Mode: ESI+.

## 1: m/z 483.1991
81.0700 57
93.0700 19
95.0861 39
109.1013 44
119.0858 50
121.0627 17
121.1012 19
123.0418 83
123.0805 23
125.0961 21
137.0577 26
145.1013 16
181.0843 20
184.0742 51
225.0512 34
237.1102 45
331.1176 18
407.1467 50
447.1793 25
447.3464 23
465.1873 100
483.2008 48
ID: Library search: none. Formula: undetermined. Precursor loses H2O to 465.1873, 2 H2O to 447.1793. Small ions: 145.1013 C11H13+, 121.1012 C9H13+, 119.0858 C9H11+, 109.1013 C8H13+, 95.0861 C7H11+, 93.0700 C7H9+, 81.0700 C6H9+. RT 11.9 min.

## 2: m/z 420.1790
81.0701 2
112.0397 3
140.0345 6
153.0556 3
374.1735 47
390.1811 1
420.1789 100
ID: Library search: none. Formula candidates: C19H31ClNO7+ 0.42; C23H27NNaO5+ 0.22; C20H26N3O7+ 0.16. Precursor loses CH2O2 to 374.1735. Small ions: 153.0556 C8H9O3+, 140.0345 C6H6NO3+, 112.0397 C5H6NO2+. RT 12.0 min.

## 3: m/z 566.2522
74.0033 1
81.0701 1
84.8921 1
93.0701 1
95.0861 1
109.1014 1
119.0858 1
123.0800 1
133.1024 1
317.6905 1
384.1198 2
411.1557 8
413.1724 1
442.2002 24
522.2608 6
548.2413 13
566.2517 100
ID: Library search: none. Formula candidates: C28H41NO9P+ 0.74; C33H37NNaO6+ 0.08. The first would be C28H40NO9P as [M+H]+. If C28H41NO9P+: assigned ions: 548.2413 C28H39NO8P+, 522.2608 C27H41NO7P+, 442.2002 C21H33NO7P+, 413.1724 C20H30O7P+, 411.1557 C20H28O7P+, 384.1198 C17H23NO7P+, 123.0800 C8H11O+, 119.0858 C9H11+, 109.1014 C8H13+, 93.0701 C7H9+, 81.0701 C6H9+. Precursor loses H2O to 548.2413, CO2 to 522.2608. RT 11.7 min.

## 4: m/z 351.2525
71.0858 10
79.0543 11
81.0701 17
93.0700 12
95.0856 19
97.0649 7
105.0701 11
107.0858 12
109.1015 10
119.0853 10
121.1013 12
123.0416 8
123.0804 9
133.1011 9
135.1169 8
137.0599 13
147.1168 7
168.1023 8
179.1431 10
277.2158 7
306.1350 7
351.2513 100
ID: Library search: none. Formula: undetermined. Small ions: 147.1168 C11H15+, 135.1169 C10H15+, 133.1011 C10H13+, 121.1013 C9H13+, 119.0853 C9H11+, 109.1015 C8H13+, 107.0858 C8H11+, 105.0701 C8H9+, 95.0856 C7H11+, 93.0700 C7H9+, 81.0701 C6H9+, 79.0543 C6H7+, 71.0858 C5H11+. RT 11.8 min.

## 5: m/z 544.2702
81.0703 3
91.0544 2
93.0698 4 C7H9+
107.0857 2
119.0858 2
121.0649 26 C8H9O+
121.1011 2
271.0606 3
272.0920 3
313.1066 3
331.0968 3
333.1114 4
347.1286 3
348.1305 3
389.1764 12 C25H25O4+
392.1451 3
409.2018 9 C25H29O5+
448.1763 2
468.1817 3
483.2052 2
526.2595 100 C33H36NO5+ (loss of H2O)
544.2696 71 precursor
ID: Best ion formula, uncertain: C33H38NO6+. Estimated probability 0.53. RT 11.7 min.

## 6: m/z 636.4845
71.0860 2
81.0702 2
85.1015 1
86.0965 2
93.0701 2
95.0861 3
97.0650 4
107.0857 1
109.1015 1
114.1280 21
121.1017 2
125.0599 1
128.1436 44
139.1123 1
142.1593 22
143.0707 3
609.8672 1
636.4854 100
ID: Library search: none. Formula candidates: C37H66NO7+ 0.68. If C37H66NO7+: fragments: 143.0707 C7H11O3+, 142.1593 C9H20N+, 128.1436 C8H18N+, 121.1017 C9H13+, 114.1280 C7H16N+, 97.0650 C6H9O+, 95.0861 C7H11+. RT 12.0 min.

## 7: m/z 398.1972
81.0702 12 C6H9+
93.0700 8 C7H9+
107.0857 9 C8H11+
109.1014 14 C8H13+
121.1014 29 C9H13+
122.1093 7
123.1171 13 C9H15+
175.0759 10 C11H11O2+
202.0863 12 C12H12NO2+
214.0867 18 C13H12NO2+
230.0817 56 C13H12NO3+
242.0817 30 C14H12NO3+
254.0816 10 C15H12NO3+
256.0972 15 C15H14NO3+
268.0973 16 C16H14NO3+
270.1126 12 C16H16NO3+
282.1129 7 C17H16NO3+
284.1283 27 C17H18NO3+
296.1283 24 C18H18NO3+
310.1435 8 C19H20NO3+ (loss of C4H8O2)
352.1917 82 C22H26NO3+ (loss of CH2O2)
398.1987 100 precursor
ID: Best ion formula, uncertain: C23H28NO5+. Estimated probability 0.69. RT 12.0 min.

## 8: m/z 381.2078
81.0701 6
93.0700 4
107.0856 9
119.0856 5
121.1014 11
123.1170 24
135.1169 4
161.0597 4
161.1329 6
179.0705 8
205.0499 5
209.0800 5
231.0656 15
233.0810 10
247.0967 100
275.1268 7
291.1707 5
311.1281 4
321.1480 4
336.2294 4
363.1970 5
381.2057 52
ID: Reads as metal adduct ion. Estimated probability 0.51. RT 11.7 min.

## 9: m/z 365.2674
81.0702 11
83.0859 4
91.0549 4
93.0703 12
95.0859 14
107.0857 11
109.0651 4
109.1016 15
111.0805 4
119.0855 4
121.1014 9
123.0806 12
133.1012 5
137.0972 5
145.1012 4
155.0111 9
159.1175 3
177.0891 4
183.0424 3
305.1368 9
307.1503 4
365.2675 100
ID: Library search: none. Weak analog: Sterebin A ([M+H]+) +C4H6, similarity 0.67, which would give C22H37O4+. Formula candidates: C22H37O4+ 0.24. Small ions: 159.1175 C12H15+, 145.1012 C11H13+, 137.0972 C9H13O+, 133.1012 C10H13+, 121.1014 C9H13+, 119.0855 C9H11+, 109.1016 C8H13+, 107.0857 C8H11+, 95.0859 C7H11+, 93.0703 C7H9+, 91.0549 C7H7+, 83.0859 C6H11+, 81.0702 C6H9+. Commonly read as 91.0549 (benzyl or tropylium), though other structures fit. RT 12.0 min.

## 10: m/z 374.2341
70.0657 1
79.0546 2
81.0700 12 C6H9+
83.0859 11 C6H11+
95.0857 9 C7H11+
96.0446 39 C5H6NO+
97.1015 8 C7H13+
104.9618 33 H2NaO3S+
107.0855 1
109.1014 5 C8H13+
111.1168 2
123.1171 4 C9H15+
145.9883 15 C2H5NNaO3S+
252.2682 4
259.2396 6
274.2505 4
275.2346 6
339.1969 37
355.3766 2
356.2240 71 C17H35NNaO3S+ (loss of H2O)
374.2348 100 precursor
ID: Best ion formula, uncertain: C17H37NNaO4S+. Estimated probability 0.66. RT 11.6 min.

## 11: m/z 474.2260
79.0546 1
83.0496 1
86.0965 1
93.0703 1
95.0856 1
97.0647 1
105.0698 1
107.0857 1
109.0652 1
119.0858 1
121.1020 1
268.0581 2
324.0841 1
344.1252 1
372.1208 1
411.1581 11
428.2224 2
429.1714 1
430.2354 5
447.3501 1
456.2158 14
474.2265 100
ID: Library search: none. Formula candidates: C22H37NO8P+ 0.76; C27H33NNaO5+ 0.17. The first would be C22H36NO8P as [M+H]+. If C22H37NO8P+: fragments: 456.2158 C22H35NO7P+, 430.2354 C21H37NO6P+, 428.2224 C21H35NO6P+, 411.1581 C20H28O7P+, 372.1208 C16H23NO7P+, 344.1252 C15H23NO6P+, 324.0841 C11H19NO8P+, 268.0581 C8H15NO7P+, 121.1020 C9H13+, 119.0858 C9H11+, 109.0652 C7H9O+, 107.0857 C8H11+, 105.0698 C8H9+, 97.0647 C6H9O+, 95.0856 C7H11+, 93.0703 C7H9+, 86.0965 C5H12N+, 83.0496 C5H7O+, 79.0546 C6H7+. Precursor loses H2O to 456.2158, CO2 to 430.2354, CH2O2 to 428.2224. RT 11.9 min.

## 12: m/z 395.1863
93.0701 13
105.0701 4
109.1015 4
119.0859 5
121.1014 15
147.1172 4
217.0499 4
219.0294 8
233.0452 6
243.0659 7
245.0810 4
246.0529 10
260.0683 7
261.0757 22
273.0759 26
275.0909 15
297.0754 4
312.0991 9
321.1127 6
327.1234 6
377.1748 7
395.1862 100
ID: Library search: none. Formula candidates: C24H27O5+ 0.90. If C24H27O5+: assigned ions: 377.1748 C24H25O4+, 327.1234 C19H19O5+, 321.1127 C20H17O4+, 297.0754 C17H13O5+, 275.0909 C15H15O5+, 273.0759 C15H13O5+, 261.0757 C14H13O5+, 245.0810 C14H13O4+, 243.0659 C14H11O4+, 233.0452 C12H9O5+, 219.0294 C11H7O5+, 217.0499 C12H9O4+, 147.1172 C11H15+, 121.1014 C9H13+, 119.0859 C9H11+, 109.1015 C8H13+, 105.0701 C8H9+, 93.0701 C7H9+. Precursor loses H2O to 377.1748, C5H8 to 327.1234. RT 12.0 min.

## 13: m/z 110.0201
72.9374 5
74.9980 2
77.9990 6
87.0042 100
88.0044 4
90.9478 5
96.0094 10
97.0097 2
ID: Reads as magnesium adduct ion (MgC2H4N3O+). Estimated probability 0.92. RT 11.7 min.

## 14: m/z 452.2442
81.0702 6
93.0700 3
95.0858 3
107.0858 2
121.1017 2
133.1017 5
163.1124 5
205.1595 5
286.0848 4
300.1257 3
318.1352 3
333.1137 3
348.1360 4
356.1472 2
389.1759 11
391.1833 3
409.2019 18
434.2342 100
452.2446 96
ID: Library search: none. Formula candidates: C27H34NO5+ 0.74. If C27H34NO5+: peaks explained: 434.2342 C27H32NO4+, 409.2019 C25H29O5+, 389.1759 C25H25O4+, 205.1595 C14H21O+, 163.1124 C11H15O+, 133.1017 C10H13+, 81.0702 C6H9+. Precursor loses H2O to 434.2342. RT 11.9 min.

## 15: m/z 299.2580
79.0545 24 C6H7+
81.0702 92 C6H9+
83.0858 61 C6H11+
91.0544 21 C7H7+
93.0701 37 C7H9+
95.0857 100 C7H11+
97.0650 24 C6H9O+
97.1014 60 C7H13+
105.0701 23 C8H9+
107.0857 38 C8H11+
109.1014 47 C8H13+
111.1170 25 C8H15+
119.0858 38 C9H11+
121.1014 47 C9H13+
123.1172 22 C9H15+
133.1015 41 C10H13+
135.1171 50 C10H15+
147.1170 30 C11H15+
161.1329 25 C12H17+
217.1955 54 C16H25+ (loss of C2H10O3)
235.2063 43 C16H27O+ (loss of C2H8O2)
253.2167 15 C16H29O2+ (loss of C2H6O)
ID: Ion C18H35O3+, likely [M+H]+ of C18H34O3; structure open. Estimated probability 0.77. RT 11.5 min.
Structure candidates for C18H34O3 [M+H]+, most likely first: FA 18:1+1O, CCCCCCCCC1OC1CCCCCCCC(=O)O (0.23); 10-Oxooctadecanoic acid, CCCCCCCCC(=O)CCCCCCCCC(=O)O (0.05); 12-Oxooctadecanoic acid, CCCCCCC(=O)CCCCCCCCCCC(=O)O (0.04); not listed (0.68)

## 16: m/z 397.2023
81.0701 13 C6H9+
93.0699 12 C7H9+
95.0856 12 C7H11+
105.0699 13 C8H9+
107.0856 19 C8H11+
109.1015 10 C8H13+
119.0858 68 C9H11+
133.1012 12 C10H13+
135.1171 9 C10H15+
173.1327 12 C13H17+
193.0857 8 C11H13O3+
195.0653 11 C10H11O4+
209.0792 10
263.0916 10 C14H15O5+
311.1281 23 C19H19O4+ (loss of C5H10O)
323.2012 15 C22H27O2+ (loss of C2H2O3)
327.1592 12 C20H23O4+ (loss of C4H6O)
341.2120 11 C22H29O3+ (loss of C2O2)
351.1964 30 C23H27O3+ (loss of CH2O2)
369.2069 59 C23H29O4+ (loss of CO)
379.1900 10 C24H27O4+ (loss of H2O)
397.2001 100 precursor
ID: Best ion formula, uncertain: C24H29O5+. Estimated probability 0.80. RT 11.7 min.

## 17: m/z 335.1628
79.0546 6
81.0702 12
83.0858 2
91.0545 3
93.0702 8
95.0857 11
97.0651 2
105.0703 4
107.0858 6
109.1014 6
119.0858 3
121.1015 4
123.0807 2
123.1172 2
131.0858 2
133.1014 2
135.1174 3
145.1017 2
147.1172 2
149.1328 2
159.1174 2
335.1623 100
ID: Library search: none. Formula candidates: C22H23O3+ 0.31. Small ions: 159.1174 C12H15+, 149.1328 C11H17+, 147.1172 C11H15+, 145.1017 C11H13+, 135.1174 C10H15+, 133.1014 C10H13+, 131.0858 C10H11+, 123.1172 C9H15+, 121.1015 C9H13+, 119.0858 C9H11+, 109.1014 C8H13+, 107.0858 C8H11+, 105.0703 C8H9+, 95.0857 C7H11+, 93.0702 C7H9+, 91.0545 C7H7+, 83.0858 C6H11+, 81.0702 C6H9+, 79.0546 C6H7+. Commonly read as 91.0545 (benzyl or tropylium), though other structures fit. RT 11.6 min.

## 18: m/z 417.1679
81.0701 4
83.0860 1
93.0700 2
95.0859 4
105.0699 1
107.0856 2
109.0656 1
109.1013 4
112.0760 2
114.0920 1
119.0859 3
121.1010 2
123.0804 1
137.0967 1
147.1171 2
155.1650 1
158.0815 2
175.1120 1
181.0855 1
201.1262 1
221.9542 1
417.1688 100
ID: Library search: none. Formula: undetermined. Small ions: 147.1171 C11H15+, 137.0967 C9H13O+, 121.1010 C9H13+, 119.0859 C9H11+, 114.0920 C6H12NO+, 109.1013 C8H13+, 109.0656 C7H9O+, 107.0856 C8H11+, 105.0699 C8H9+, 95.0859 C7H11+, 93.0700 C7H9+, 83.0860 C6H11+, 81.0701 C6H9+. RT 12.0 min.

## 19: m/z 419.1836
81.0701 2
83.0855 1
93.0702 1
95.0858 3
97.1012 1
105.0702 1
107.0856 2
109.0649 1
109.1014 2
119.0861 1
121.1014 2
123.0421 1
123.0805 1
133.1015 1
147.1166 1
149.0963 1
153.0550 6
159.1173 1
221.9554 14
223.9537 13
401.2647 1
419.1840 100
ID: Best ion formula, uncertain: C24H28NaO5+. Another ion of the same compound would help confirm this. RT 11.9 min.

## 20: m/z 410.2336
81.0701 7 C6H9+
91.0543 2 C7H7+
93.0700 3 C7H9+
95.0859 8 C7H11+
107.0860 7 C8H11+
109.1016 6 C8H13+
119.0862 9 C9H11+
120.0810 3 C8H10N+
121.1015 3 C9H13+
123.1173 4 C9H15+
133.1014 3 C10H13+
137.1332 3 C10H17+
267.1389 6 C18H19O2+
307.1318 3 C20H19O3+
323.1661 3 C21H23O3+ (loss of C4H9NO)
324.1611 4 C20H22NO3+ (loss of C5H10O)
368.1877 15 C22H26NO4+ (loss of C3H6)
375.1962 6 C25H27O3+ (loss of H2O + NH3)
392.1829 6
392.2257 17
393.2068 9 C25H29O4+ (loss of NH3)
410.2340 100 precursor
ID: Best ion formula, uncertain: C25H32NO4+. Estimated probability 0.53. RT 11.8 min.

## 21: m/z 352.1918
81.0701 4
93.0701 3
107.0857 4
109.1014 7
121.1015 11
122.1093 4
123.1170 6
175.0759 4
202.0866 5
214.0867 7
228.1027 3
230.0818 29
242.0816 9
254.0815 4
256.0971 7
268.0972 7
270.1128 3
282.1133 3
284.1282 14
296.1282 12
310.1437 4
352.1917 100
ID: Reads as metal adduct ion. Estimated probability 0.61. RT 12.0 min.

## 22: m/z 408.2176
81.0703 6 C6H9+
83.0495 3 C5H7O+
93.0702 10 C7H9+
95.0856 7 C7H11+
105.0702 6 C8H9+
107.0858 8 C8H11+
119.0855 10 C9H11+
121.1015 14 C9H13+
136.0620 19
161.1328 6 C12H17+
260.0936 5 C14H14NO4+
260.1291 22 C15H18NO3+
268.0976 10 C16H14NO3+
274.1080 57 C15H16NO4+
302.1394 6 C17H20NO4+
338.1772 6 C21H24NO3+ (loss of C4H6O)
349.1459 6 C22H21O4+ (loss of C3H9N)
351.1478 10 C21H21NO4+•
366.1714 8 C22H24NO4+ (loss of C3H6)
380.2233 28 C24H30NO3+ (loss of CO)
391.1920 6 C25H27O4+ (loss of NH3)
408.2195 100 precursor
ID: Ion C25H30NO4+, likely [M+H]+ of C25H29NO4; structure open. Estimated probability 0.72. RT 12.1 min.

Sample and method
Organism: Solanum lycopersicum
MS platform: Q Exactive
Method: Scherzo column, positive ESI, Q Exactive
Material: Surface
Extract: moist swab (50% ethanol)
Data set: Tomato Endophyte Positive Mode
Accession: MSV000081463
